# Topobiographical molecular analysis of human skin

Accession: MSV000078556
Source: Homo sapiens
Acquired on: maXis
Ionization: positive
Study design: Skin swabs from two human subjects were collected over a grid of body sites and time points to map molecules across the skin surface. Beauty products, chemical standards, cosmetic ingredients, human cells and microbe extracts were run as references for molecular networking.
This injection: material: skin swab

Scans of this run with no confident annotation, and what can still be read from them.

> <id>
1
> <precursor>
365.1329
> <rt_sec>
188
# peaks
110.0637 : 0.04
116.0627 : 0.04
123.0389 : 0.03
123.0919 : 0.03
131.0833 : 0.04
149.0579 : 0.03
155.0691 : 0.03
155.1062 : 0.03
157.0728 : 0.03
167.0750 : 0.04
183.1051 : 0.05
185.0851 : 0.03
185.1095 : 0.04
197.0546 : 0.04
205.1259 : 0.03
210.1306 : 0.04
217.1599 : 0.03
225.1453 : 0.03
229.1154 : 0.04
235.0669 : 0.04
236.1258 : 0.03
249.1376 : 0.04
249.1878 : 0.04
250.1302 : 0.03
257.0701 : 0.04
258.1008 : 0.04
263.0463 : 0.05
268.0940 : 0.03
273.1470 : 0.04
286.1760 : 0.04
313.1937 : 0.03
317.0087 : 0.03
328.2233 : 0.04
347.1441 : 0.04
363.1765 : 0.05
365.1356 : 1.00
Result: Ion formula probably C20H22NaO5+. Another ion of the same compound would help confirm this.

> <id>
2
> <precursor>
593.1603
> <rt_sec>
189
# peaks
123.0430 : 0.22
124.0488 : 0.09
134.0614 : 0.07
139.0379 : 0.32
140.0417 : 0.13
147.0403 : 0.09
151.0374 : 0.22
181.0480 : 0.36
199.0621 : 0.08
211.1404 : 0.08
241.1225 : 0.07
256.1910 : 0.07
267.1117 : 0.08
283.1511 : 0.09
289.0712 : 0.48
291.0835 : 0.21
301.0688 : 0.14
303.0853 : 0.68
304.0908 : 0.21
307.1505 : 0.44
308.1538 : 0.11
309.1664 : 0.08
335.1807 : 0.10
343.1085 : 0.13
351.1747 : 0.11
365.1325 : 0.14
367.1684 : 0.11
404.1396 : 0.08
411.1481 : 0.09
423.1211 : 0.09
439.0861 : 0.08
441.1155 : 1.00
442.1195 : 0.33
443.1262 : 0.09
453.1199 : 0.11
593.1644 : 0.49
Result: Ion formula probably C31H29O12+. (p = 0.58).
Peak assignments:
123.0430 C7H7O2+
139.0379 C7H7O3+
151.0374 C8H7O3+
181.0480 C9H9O4+
241.1225 C16H17O2+
289.0712 C15H13O6+
291.0835 C15H15O6+
301.0688 C16H13O6+
303.0853 C16H15O6+
367.1684 C26H23O2+
423.1211 C27H19O5+
439.0861 C19H19O12+
441.1155 C23H21O9+
453.1199 C24H21O9+
593.1644 C31H29O12+ precursor
Ranked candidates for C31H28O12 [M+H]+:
8,8'-Methylenebiscatechin, Oc1ccc(C2Oc3c(Cc4c(O)cc(O)c5c4OC(c4ccc(O)c(O)c4)C(O)C5)c(O)cc(O)c3CC2O)cc1O (0.44)
none of these (0.56)

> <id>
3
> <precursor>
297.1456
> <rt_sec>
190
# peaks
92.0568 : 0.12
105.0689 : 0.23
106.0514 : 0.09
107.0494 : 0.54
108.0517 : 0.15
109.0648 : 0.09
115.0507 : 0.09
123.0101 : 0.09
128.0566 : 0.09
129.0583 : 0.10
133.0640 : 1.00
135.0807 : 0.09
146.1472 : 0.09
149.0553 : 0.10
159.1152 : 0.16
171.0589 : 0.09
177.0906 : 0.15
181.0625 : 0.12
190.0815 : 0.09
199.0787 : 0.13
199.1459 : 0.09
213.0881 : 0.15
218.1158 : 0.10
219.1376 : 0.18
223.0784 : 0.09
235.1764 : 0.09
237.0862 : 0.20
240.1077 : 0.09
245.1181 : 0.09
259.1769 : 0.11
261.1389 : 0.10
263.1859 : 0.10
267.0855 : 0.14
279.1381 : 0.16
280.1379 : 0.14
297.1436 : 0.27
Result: Ion formula probably C19H21O3+. This scan alone may not settle the call. (p = 0.84).
Peak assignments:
105.0689 C8H9+
107.0494 C7H7O+
109.0648 C7H9O+
133.0640 C9H9O+
135.0807 C9H11O+
159.1152 C12H15+
177.0906 C11H13O2+
181.0625 C13H9O+
199.1459 C15H19+
213.0881 C14H13O2+
245.1181 C15H17O3+
279.1381 C19H19O2+
297.1436 C19H21O3+ precursor

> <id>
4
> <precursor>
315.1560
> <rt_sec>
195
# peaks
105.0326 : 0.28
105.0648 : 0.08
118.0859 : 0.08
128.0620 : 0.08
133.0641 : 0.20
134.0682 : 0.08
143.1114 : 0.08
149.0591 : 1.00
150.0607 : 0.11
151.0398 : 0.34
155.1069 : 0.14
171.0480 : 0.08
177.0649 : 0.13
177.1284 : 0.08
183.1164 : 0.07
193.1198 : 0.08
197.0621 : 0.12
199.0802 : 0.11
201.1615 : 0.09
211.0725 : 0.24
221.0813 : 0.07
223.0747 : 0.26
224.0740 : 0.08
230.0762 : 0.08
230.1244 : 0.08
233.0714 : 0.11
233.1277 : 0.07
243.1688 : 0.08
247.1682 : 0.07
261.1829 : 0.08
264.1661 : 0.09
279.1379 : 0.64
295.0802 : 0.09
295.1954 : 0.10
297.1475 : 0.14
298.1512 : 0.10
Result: Ion formula probably C19H23O4+. This scan alone may not settle the call. (p = 0.81).
Peak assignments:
105.0326 C7H5O+
133.0641 C9H9O+
149.0591 C9H9O2+
151.0398 C8H7O3+
155.1069 C9H15O2+
177.1284 C12H17O+
183.1164 C14H15+
193.1198 C12H17O2+
201.1615 C15H21+
211.0725 C14H11O2+
221.0813 C12H13O4+
279.1379 C19H19O2+
297.1475 C19H21O3+

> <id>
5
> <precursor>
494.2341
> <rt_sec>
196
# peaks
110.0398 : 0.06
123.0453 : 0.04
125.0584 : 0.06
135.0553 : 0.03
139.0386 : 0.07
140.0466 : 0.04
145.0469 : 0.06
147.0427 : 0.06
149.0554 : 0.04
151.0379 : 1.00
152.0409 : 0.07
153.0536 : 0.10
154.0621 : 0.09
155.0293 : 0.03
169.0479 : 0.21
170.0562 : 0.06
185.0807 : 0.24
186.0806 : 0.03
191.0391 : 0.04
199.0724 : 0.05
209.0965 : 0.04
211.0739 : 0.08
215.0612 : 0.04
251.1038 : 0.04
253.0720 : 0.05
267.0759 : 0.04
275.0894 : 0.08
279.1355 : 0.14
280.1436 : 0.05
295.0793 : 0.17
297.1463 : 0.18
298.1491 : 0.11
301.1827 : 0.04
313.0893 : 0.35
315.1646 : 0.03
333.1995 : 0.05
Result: [M+NH4]+ of C25H32O9; a weak lead is O=C(CCc1ccc(O)cc1)CC(CCc1ccc(O)cc1)OC1OC(CO)C(O)C(O)C1O or something close to it. This scan alone may not settle the call. (p = 0.54).
Peak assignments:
125.0584 C7H9O2+
139.0386 C7H7O3+
145.0469 C6H9O4+
147.0427 C9H7O2+
151.0379 C8H7O3+
153.0536 C8H9O3+
169.0479 C8H9O4+
185.0807 C9H13O4+
199.0724 C13H11O2+
211.0739 C14H11O2+
251.1038 C17H15O2+
275.0894 C15H15O5+
295.0793 C14H15O7+
297.1463 C19H21O3+
298.1491 C11H24NO8+
313.0893 C14H17O8+
Ranked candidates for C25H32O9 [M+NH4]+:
O=C(CCc1ccc(O)cc1)CC(CCc1ccc(O)cc1)OC1OC(CO)C(O)C(O)C1O (0.54)
none of these (0.46)

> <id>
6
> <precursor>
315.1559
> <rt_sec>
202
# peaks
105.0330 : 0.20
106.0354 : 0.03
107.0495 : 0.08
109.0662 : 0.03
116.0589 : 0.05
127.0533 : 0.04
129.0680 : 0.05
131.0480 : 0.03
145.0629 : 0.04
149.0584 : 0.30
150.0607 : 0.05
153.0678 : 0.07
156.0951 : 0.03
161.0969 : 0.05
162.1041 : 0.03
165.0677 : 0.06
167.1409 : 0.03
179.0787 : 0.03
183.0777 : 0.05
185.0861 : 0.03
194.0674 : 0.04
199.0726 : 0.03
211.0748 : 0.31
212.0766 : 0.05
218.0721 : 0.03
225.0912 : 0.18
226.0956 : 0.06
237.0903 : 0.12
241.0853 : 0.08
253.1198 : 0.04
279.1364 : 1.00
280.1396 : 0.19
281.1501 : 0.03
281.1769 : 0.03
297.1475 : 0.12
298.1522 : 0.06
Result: Likely formula C19H22O4 ([M+H]+, ion C19H23O4+). (p = 0.83).
Peak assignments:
105.0330 C7H5O+
107.0495 C7H7O+
129.0680 C10H9+
149.0584 C9H9O2+
153.0678 C12H9+
161.0969 C11H13O+
165.0677 C13H9+
183.0777 C13H11O+
211.0748 C14H11O2+
225.0912 C15H13O2+
237.0903 C16H13O2+
241.0853 C15H13O3+
279.1364 C19H19O2+
297.1475 C19H21O3+

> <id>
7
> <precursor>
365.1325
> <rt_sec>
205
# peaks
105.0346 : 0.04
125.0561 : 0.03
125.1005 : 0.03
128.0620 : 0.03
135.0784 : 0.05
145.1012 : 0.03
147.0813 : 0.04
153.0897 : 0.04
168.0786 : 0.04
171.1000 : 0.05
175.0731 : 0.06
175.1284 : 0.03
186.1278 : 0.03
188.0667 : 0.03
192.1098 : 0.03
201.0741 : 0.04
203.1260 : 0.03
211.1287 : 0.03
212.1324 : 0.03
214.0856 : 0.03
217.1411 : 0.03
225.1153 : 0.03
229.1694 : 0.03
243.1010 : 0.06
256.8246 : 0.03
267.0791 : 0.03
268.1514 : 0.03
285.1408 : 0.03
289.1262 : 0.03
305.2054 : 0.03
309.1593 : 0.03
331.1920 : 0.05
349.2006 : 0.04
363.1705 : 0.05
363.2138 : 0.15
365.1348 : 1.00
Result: Ion formula probably C20H22NaO5+. Another ion of the same compound would help confirm this.

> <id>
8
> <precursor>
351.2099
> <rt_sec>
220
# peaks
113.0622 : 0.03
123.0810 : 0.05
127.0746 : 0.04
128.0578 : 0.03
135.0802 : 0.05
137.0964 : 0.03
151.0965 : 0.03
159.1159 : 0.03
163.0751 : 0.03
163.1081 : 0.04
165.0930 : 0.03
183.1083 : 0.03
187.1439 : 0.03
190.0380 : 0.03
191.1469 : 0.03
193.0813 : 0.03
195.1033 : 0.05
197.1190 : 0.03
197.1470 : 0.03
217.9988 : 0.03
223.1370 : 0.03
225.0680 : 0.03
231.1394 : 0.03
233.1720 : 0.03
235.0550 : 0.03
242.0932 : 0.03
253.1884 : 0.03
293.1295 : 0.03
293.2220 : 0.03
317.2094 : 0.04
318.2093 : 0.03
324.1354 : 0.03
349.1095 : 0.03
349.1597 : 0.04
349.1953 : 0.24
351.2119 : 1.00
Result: Ion formula probably C18H32NaO5+. Another ion of the same compound would help confirm this.

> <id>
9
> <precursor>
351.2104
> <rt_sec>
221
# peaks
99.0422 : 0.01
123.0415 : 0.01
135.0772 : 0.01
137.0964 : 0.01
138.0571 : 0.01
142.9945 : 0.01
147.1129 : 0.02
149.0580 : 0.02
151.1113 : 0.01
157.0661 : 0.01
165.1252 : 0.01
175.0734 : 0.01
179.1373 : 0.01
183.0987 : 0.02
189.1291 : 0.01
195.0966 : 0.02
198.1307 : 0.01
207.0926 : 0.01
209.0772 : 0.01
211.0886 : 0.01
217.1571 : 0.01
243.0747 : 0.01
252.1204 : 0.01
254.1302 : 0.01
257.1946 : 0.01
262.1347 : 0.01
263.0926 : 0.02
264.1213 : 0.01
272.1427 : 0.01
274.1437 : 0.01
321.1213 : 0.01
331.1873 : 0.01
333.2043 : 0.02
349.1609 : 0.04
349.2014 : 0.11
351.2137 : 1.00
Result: Ion formula probably C18H32NaO5+. Another ion of the same compound would help confirm this.

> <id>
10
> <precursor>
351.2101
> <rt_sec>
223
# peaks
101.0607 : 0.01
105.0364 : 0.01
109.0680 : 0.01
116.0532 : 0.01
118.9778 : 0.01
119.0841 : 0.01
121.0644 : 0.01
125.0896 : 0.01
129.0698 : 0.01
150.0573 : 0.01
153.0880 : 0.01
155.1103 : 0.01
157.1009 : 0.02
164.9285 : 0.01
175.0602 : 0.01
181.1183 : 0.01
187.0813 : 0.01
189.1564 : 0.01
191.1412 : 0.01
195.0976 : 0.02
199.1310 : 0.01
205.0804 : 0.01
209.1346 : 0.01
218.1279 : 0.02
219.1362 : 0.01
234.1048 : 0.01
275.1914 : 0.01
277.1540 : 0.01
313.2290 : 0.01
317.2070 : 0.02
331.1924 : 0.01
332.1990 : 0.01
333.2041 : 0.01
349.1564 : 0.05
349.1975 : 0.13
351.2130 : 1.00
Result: Composition C18H32NaO5+; not identified further. Another ion of the same compound would help confirm this.

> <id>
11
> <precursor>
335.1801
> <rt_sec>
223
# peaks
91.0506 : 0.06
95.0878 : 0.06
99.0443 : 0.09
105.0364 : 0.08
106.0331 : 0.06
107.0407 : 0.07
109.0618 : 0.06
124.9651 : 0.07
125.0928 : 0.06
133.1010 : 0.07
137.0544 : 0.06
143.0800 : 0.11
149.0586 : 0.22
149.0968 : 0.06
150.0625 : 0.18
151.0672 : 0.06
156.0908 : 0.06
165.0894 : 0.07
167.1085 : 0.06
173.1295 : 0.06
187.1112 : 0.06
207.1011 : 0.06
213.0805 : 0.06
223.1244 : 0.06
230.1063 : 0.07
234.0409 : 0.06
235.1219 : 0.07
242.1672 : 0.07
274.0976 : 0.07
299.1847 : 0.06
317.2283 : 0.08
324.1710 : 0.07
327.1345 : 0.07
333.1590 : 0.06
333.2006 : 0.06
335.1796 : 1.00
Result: Ion formula probably C17H28NaO5+. Another ion of the same compound would help confirm this.

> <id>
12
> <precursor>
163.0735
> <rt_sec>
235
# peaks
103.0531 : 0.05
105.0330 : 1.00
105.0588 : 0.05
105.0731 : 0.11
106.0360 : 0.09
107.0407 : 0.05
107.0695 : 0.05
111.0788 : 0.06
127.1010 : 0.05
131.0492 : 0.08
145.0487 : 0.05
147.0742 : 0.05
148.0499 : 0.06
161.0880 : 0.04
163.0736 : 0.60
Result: Ion formula probably C10H11O2+. This scan alone may not settle the call. (p = 0.79).
Peak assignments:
103.0531 C8H7+
105.0330 C7H5O+
131.0492 C9H7O+
163.0736 C10H11O2+ precursor
Ranked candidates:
Allyl benzoate, C=CCOC(=O)c1ccccc1 as [M+H]+ (0.27)
Benzoylacetone, CC(=O)CC(=O)c1ccccc1 as [M+H]+ (0.08)
3-hydroxypropyl benzoate, O=C(OCCCO)c1ccccc1 as [M+H-H2O]+ (0.04)
none of these (0.61)

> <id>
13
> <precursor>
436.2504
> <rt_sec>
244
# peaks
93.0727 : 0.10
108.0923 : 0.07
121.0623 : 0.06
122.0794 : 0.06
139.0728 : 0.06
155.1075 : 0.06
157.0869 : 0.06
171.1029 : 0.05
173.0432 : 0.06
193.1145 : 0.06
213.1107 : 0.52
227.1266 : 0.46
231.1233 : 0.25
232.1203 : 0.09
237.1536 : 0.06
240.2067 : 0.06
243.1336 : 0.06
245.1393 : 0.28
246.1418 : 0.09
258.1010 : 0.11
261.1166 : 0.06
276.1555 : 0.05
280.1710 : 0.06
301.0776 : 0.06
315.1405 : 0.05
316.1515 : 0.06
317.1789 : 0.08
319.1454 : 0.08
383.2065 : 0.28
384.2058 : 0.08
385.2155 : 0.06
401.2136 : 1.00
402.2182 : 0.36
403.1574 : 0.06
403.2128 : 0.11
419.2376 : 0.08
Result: Ion formula probably C20H38NO9+.
Peak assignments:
121.0623 C8H9O+
139.0728 C8H11O2+
155.1075 C9H15O2+
173.0432 C7H9O5+
213.1107 C11H17O4+
227.1266 C12H19O4+
231.1233 C11H19O5+
245.1393 C12H21O5+
280.1710 C12H26NO6+
383.2065 C20H31O7+
401.2136 C20H33O8+

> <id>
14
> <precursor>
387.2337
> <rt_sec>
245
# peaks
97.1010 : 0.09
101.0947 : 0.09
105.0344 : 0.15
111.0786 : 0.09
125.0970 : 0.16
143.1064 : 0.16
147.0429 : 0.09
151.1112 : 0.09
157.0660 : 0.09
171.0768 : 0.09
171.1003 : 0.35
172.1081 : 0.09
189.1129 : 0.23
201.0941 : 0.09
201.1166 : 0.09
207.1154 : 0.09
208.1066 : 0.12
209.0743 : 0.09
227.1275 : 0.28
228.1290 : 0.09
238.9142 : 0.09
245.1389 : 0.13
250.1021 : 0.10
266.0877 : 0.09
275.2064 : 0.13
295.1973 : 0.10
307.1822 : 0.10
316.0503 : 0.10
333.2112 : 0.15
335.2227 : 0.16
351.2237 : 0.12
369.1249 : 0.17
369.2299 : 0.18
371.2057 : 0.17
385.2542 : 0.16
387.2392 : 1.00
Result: Ion formula probably C20H35O7+. Another ion of the same compound would help confirm this.

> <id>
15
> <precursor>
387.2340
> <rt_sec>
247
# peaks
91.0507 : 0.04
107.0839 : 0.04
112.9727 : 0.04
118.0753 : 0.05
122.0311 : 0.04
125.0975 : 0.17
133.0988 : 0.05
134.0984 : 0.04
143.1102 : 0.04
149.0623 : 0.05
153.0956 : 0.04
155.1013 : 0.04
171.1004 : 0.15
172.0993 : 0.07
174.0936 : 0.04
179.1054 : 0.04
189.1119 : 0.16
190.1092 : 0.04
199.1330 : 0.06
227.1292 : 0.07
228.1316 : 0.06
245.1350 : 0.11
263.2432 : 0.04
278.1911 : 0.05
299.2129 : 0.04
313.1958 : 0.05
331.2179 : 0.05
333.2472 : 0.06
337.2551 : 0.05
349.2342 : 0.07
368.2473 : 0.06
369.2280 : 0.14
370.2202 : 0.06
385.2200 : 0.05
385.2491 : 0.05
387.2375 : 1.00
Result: Ion formula probably C20H35O7+. Another ion of the same compound would help confirm this.
